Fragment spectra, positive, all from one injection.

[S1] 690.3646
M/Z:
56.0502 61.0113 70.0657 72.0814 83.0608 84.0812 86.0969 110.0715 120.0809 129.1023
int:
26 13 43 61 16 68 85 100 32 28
Small ions: 120.0809 C8H10N+, 110.0715 C5H8N3+, 86.0969 C5H12N+, 84.0812 C5H10N+, 83.0608 C4H7N2+, 72.0814 C4H10N+, 70.0657 C4H8N+, 56.0502 C3H6N+. Often a marker: 120.0809 (phenylalanine immonium), 110.0715 (histidine immonium), 86.0969 (leucine or isoleucine immonium); isomers are possible. Retention time: 2.5 min.

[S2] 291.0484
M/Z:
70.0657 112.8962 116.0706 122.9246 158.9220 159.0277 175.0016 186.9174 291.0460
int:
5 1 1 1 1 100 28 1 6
Tentative formulas, best first: C8H12N4O6P+ 0.18. Retention time: 0.3 min.

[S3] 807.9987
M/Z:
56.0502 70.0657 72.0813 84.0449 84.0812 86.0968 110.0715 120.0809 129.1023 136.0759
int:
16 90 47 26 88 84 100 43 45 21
Small ions: 120.0809 C8H10N+, 110.0715 C5H8N3+, 86.0968 C5H12N+, 84.0812 C5H10N+, 84.0449 C4H6NO+, 72.0813 C4H10N+, 70.0657 C4H8N+, 56.0502 C3H6N+. Often a marker: 120.0809 (phenylalanine immonium), 110.0715 (histidine immonium), 86.0968 (leucine or isoleucine immonium); isomers are possible. Retention time: 2.4 min.

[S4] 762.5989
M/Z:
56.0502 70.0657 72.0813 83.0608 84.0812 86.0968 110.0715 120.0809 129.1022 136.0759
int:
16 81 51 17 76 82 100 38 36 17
Small ions: 120.0809 C8H10N+, 110.0715 C5H8N3+, 86.0968 C5H12N+, 84.0812 C5H10N+, 83.0608 C4H7N2+, 72.0813 C4H10N+, 70.0657 C4H8N+, 56.0502 C3H6N+. Often a marker: 120.0809 (phenylalanine immonium), 110.0715 (histidine immonium), 86.0968 (leucine or isoleucine immonium); isomers are possible. Retention time: 2.4 min.

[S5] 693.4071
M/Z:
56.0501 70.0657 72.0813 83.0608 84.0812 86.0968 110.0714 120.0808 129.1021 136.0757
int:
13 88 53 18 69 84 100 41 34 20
Small ions: 120.0808 C8H10N+, 110.0714 C5H8N3+, 86.0968 C5H12N+, 84.0812 C5H10N+, 83.0608 C4H7N2+, 72.0813 C4H10N+, 70.0657 C4H8N+, 56.0501 C3H6N+. Often a marker: 120.0808 (phenylalanine immonium), 110.0714 (histidine immonium), 86.0968 (leucine or isoleucine immonium); isomers are possible. Retention time: 2.4 min.

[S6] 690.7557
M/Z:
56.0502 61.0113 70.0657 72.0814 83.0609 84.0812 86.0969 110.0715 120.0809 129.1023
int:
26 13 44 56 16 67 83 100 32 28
Small ions: 120.0809 C8H10N+, 110.0715 C5H8N3+, 86.0969 C5H12N+, 84.0812 C5H10N+, 83.0609 C4H7N2+, 72.0814 C4H10N+, 70.0657 C4H8N+, 56.0502 C3H6N+. Often a marker: 120.0809 (phenylalanine immonium), 110.0715 (histidine immonium), 86.0969 (leucine or isoleucine immonium); isomers are possible. Retention time: 2.5 min.

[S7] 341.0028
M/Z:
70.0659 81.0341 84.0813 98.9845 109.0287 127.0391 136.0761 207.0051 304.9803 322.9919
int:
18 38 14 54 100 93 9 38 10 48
Small ions: 136.0761 C8H10NO+, 109.0287 C6H5O2+, 84.0813 C5H10N+, 81.0341 C5H5O+, 70.0659 C4H8N+. Often a marker: 70.0659 (proline immonium); isomers are possible. Retention time: 1.9 min.

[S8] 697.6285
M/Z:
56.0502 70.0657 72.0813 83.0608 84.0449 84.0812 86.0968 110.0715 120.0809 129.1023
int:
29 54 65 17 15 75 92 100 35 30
Small ions: 120.0809 C8H10N+, 110.0715 C5H8N3+, 86.0968 C5H12N+, 84.0812 C5H10N+, 84.0449 C4H6NO+, 83.0608 C4H7N2+, 72.0813 C4H10N+, 70.0657 C4H8N+, 56.0502 C3H6N+. Often a marker: 120.0809 (phenylalanine immonium), 110.0715 (histidine immonium), 86.0968 (leucine or isoleucine immonium); isomers are possible. Retention time: 2.5 min.

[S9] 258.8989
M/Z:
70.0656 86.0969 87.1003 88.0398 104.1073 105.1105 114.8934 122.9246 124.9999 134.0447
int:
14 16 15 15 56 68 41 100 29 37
Probably not a sample metabolite as such: salt cluster ion, C3H3O6Na2K2+. This scan alone may not settle the call. Retention time: 0.2 min.

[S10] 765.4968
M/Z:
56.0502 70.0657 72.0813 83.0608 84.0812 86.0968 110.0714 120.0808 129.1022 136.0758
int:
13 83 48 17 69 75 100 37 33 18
Small ions: 120.0808 C8H10N+, 110.0714 C5H8N3+, 86.0968 C5H12N+, 84.0812 C5H10N+, 83.0608 C4H7N2+, 72.0813 C4H10N+, 70.0657 C4H8N+, 56.0502 C3H6N+. Often a marker: 120.0808 (phenylalanine immonium), 110.0714 (histidine immonium), 86.0968 (leucine or isoleucine immonium); isomers are possible. Retention time: 2.4 min.

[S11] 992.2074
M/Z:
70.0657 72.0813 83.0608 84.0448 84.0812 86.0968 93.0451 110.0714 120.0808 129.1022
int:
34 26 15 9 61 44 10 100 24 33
Small ions: 120.0808 C8H10N+, 110.0714 C5H8N3+, 93.0451 C5H5N2+, 86.0968 C5H12N+, 84.0812 C5H10N+, 84.0448 C4H6NO+, 83.0608 C4H7N2+, 72.0813 C4H10N+, 70.0657 C4H8N+. Often a marker: 120.0808 (phenylalanine immonium), 110.0714 (histidine immonium), 86.0968 (leucine or isoleucine immonium); isomers are possible. Retention time: 2.5 min.

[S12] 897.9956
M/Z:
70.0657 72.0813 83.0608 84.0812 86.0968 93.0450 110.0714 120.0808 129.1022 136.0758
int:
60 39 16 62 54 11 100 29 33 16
Small ions: 120.0808 C8H10N+, 110.0714 C5H8N3+, 93.0450 C5H5N2+, 86.0968 C5H12N+, 84.0812 C5H10N+, 83.0608 C4H7N2+, 72.0813 C4H10N+, 70.0657 C4H8N+. Often a marker: 120.0808 (phenylalanine immonium), 110.0714 (histidine immonium), 86.0968 (leucine or isoleucine immonium); isomers are possible. Retention time: 2.4 min.

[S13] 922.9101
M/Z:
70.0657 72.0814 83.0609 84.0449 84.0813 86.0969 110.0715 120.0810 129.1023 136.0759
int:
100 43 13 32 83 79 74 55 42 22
Small ions: 120.0810 C8H10N+, 110.0715 C5H8N3+, 86.0969 C5H12N+, 84.0813 C5H10N+, 84.0449 C4H6NO+, 83.0609 C4H7N2+, 72.0814 C4H10N+, 70.0657 C4H8N+. Often a marker: 120.0810 (phenylalanine immonium), 110.0715 (histidine immonium), 84.0813 (lysine or pipecolate immonium); isomers are possible. Retention time: 2.5 min.

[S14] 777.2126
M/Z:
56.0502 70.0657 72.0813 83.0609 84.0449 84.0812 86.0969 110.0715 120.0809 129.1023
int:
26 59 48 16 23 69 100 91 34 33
Small ions: 120.0809 C8H10N+, 110.0715 C5H8N3+, 86.0969 C5H12N+, 84.0812 C5H10N+, 84.0449 C4H6NO+, 83.0609 C4H7N2+, 72.0813 C4H10N+, 70.0657 C4H8N+, 56.0502 C3H6N+. Often a marker: 120.0809 (phenylalanine immonium), 110.0715 (histidine immonium), 86.0969 (leucine or isoleucine immonium); isomers are possible. Retention time: 2.5 min.

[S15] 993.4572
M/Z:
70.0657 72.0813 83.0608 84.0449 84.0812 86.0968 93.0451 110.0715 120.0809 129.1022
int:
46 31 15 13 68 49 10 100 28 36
Small ions: 120.0809 C8H10N+, 110.0715 C5H8N3+, 93.0451 C5H5N2+, 86.0968 C5H12N+, 84.0812 C5H10N+, 84.0449 C4H6NO+, 83.0608 C4H7N2+, 72.0813 C4H10N+, 70.0657 C4H8N+. Often a marker: 120.0809 (phenylalanine immonium), 110.0715 (histidine immonium), 86.0968 (leucine or isoleucine immonium); isomers are possible. Retention time: 2.5 min.

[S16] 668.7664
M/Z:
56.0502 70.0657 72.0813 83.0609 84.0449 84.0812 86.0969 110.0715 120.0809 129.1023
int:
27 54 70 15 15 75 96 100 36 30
Small ions: 120.0809 C8H10N+, 110.0715 C5H8N3+, 86.0969 C5H12N+, 84.0812 C5H10N+, 84.0449 C4H6NO+, 83.0609 C4H7N2+, 72.0813 C4H10N+, 70.0657 C4H8N+, 56.0502 C3H6N+. Often a marker: 120.0809 (phenylalanine immonium), 110.0715 (histidine immonium), 86.0969 (leucine or isoleucine immonium); isomers are possible. Retention time: 2.5 min.

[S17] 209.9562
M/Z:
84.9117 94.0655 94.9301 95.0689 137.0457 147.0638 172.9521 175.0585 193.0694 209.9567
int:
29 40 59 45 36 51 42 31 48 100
Not annotated. Retention time: 0.3 min.

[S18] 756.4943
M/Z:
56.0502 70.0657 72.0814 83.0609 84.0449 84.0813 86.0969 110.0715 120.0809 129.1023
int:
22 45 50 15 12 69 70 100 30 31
Small ions: 120.0809 C8H10N+, 110.0715 C5H8N3+, 86.0969 C5H12N+, 84.0813 C5H10N+, 84.0449 C4H6NO+, 83.0609 C4H7N2+, 72.0814 C4H10N+, 70.0657 C4H8N+, 56.0502 C3H6N+. Often a marker: 120.0809 (phenylalanine immonium), 110.0715 (histidine immonium), 86.0969 (leucine or isoleucine immonium); isomers are possible. Retention time: 2.5 min.

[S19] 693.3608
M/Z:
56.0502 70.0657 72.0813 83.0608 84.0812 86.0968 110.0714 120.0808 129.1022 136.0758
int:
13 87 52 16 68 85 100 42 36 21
Small ions: 120.0808 C8H10N+, 110.0714 C5H8N3+, 86.0968 C5H12N+, 84.0812 C5H10N+, 83.0608 C4H7N2+, 72.0813 C4H10N+, 70.0657 C4H8N+, 56.0502 C3H6N+. Often a marker: 120.0808 (phenylalanine immonium), 110.0714 (histidine immonium), 86.0968 (leucine or isoleucine immonium); isomers are possible. Retention time: 2.4 min.

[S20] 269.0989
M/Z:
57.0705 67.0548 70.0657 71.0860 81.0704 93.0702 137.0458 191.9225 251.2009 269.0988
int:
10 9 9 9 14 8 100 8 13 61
Best ion formula, uncertain: C17H17OS+. The call may need more than this one scan. Some main peaks are unassigned, so the spectrum may be mixed. Retention time: 1.3 min.

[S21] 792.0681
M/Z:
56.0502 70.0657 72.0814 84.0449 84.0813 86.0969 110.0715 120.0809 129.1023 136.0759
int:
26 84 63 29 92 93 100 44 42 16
Small ions: 120.0809 C8H10N+, 110.0715 C5H8N3+, 86.0969 C5H12N+, 84.0813 C5H10N+, 84.0449 C4H6NO+, 72.0814 C4H10N+, 70.0657 C4H8N+, 56.0502 C3H6N+. Often a marker: 120.0809 (phenylalanine immonium), 110.0715 (histidine immonium), 84.0813 (lysine or pipecolate immonium); isomers are possible. Retention time: 2.5 min.

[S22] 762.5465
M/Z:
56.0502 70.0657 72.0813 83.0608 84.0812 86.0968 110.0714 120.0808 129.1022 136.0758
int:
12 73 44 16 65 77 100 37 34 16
Small ions: 120.0808 C8H10N+, 110.0714 C5H8N3+, 86.0968 C5H12N+, 84.0812 C5H10N+, 83.0608 C4H7N2+, 72.0813 C4H10N+, 70.0657 C4H8N+, 56.0502 C3H6N+. Often a marker: 120.0808 (phenylalanine immonium), 110.0714 (histidine immonium), 86.0968 (leucine or isoleucine immonium); isomers are possible. Retention time: 2.4 min.

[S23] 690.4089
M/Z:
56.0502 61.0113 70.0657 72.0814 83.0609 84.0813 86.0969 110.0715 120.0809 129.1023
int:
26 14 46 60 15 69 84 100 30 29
Small ions: 120.0809 C8H10N+, 110.0715 C5H8N3+, 86.0969 C5H12N+, 84.0813 C5H10N+, 83.0609 C4H7N2+, 72.0814 C4H10N+, 70.0657 C4H8N+, 56.0502 C3H6N+. Often a marker: 120.0809 (phenylalanine immonium), 110.0715 (histidine immonium), 86.0969 (leucine or isoleucine immonium); isomers are possible. Retention time: 2.5 min.

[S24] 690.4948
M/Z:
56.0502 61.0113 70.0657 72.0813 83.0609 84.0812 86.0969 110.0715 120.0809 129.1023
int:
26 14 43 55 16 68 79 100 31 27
Small ions: 120.0809 C8H10N+, 110.0715 C5H8N3+, 86.0969 C5H12N+, 84.0812 C5H10N+, 83.0609 C4H7N2+, 72.0813 C4H10N+, 70.0657 C4H8N+, 56.0502 C3H6N+. Often a marker: 120.0809 (phenylalanine immonium), 110.0715 (histidine immonium), 86.0969 (leucine or isoleucine immonium); isomers are possible. Retention time: 2.5 min.

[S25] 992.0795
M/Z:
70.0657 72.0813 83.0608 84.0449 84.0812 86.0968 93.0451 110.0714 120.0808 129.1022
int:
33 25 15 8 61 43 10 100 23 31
Small ions: 120.0808 C8H10N+, 110.0714 C5H8N3+, 93.0451 C5H5N2+, 86.0968 C5H12N+, 84.0812 C5H10N+, 84.0449 C4H6NO+, 83.0608 C4H7N2+, 72.0813 C4H10N+, 70.0657 C4H8N+. Often a marker: 120.0808 (phenylalanine immonium), 110.0714 (histidine immonium), 86.0968 (leucine or isoleucine immonium); isomers are possible. Retention time: 2.5 min.

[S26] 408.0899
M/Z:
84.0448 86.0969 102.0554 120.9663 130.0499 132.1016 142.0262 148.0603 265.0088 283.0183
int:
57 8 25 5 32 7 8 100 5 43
Small ions: 130.0499 C5H8NO3+, 102.0554 C4H8NO2+, 86.0969 C5H12N+, 84.0448 C4H6NO+. Often a marker: 84.0448 (glutamate or glutamine fragment); isomers are possible. Retention time: 0.4 min.

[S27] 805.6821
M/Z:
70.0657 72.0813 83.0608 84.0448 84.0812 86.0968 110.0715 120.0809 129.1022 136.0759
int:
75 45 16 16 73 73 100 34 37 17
Small ions: 120.0809 C8H10N+, 110.0715 C5H8N3+, 86.0968 C5H12N+, 84.0812 C5H10N+, 84.0448 C4H6NO+, 83.0608 C4H7N2+, 72.0813 C4H10N+, 70.0657 C4H8N+. Often a marker: 120.0809 (phenylalanine immonium), 110.0715 (histidine immonium), 86.0968 (leucine or isoleucine immonium); isomers are possible. Retention time: 2.4 min.

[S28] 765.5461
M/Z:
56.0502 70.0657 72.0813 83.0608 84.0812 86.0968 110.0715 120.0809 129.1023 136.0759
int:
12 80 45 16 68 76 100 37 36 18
Small ions: 120.0809 C8H10N+, 110.0715 C5H8N3+, 86.0968 C5H12N+, 84.0812 C5H10N+, 83.0608 C4H7N2+, 72.0813 C4H10N+, 70.0657 C4H8N+, 56.0502 C3H6N+. Often a marker: 120.0809 (phenylalanine immonium), 110.0715 (histidine immonium), 86.0968 (leucine or isoleucine immonium); isomers are possible. Retention time: 2.4 min.

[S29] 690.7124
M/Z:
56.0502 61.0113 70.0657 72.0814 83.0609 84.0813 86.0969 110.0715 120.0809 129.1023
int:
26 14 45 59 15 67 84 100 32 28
Small ions: 120.0809 C8H10N+, 110.0715 C5H8N3+, 86.0969 C5H12N+, 84.0813 C5H10N+, 83.0609 C4H7N2+, 72.0814 C4H10N+, 70.0657 C4H8N+, 56.0502 C3H6N+. Often a marker: 120.0809 (phenylalanine immonium), 110.0715 (histidine immonium), 86.0969 (leucine or isoleucine immonium); isomers are possible. Retention time: 2.5 min.

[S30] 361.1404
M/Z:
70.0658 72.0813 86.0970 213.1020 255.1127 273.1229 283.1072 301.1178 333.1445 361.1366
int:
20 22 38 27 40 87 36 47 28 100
Tentative formulas, best first: C18H21N2O6+ 0.45. Small ions: 86.0970 C5H12N+, 72.0813 C4H10N+, 70.0658 C4H8N+. Often a marker: 70.0658 (proline immonium); isomers are possible. Retention time: 2.3 min.

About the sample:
Source: Golden Syrian hamster
Instrument: Q Exactive Plus
Method: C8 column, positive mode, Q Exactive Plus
Material: spleen
Treatment: antibiotics
Health: infected with Leishmania donovani
Project: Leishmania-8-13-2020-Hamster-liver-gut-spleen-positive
